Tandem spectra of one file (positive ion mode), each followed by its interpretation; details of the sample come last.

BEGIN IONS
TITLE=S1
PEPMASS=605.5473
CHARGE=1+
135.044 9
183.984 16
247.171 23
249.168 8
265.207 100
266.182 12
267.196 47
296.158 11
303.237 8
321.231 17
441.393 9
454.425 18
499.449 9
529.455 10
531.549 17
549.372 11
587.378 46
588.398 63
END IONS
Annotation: Ion formula probably C39H73O4+. Elutes at 1151 s.

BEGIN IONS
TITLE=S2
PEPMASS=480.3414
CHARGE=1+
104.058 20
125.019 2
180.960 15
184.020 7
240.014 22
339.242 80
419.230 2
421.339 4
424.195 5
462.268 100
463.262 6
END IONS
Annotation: Composition C24H51NO6P+; not identified further. A better scan would help confirm this. Much of the strong signal is not assigned to this ion. Elutes at 1153 s.

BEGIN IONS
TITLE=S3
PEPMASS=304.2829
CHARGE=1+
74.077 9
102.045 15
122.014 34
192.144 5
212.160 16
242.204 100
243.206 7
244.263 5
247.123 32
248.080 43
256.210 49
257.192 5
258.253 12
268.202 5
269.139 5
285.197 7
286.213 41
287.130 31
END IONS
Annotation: Ion formula probably C17H38NO3+. Much of the strong signal is not assigned to this ion. Elutes at 1153 s.

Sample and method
Source: Homo sapiens
MS platform: LTQ Orbitrap Velos
Preparation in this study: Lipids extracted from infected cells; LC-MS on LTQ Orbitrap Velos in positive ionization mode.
Dose: MOI 5
Method: lipidomics, positive ionization, LTQ Orbitrap Velos
Treatment: mock infection
Time: 36 h post-infection
Material: cells
Strain: 2B4
Dataset: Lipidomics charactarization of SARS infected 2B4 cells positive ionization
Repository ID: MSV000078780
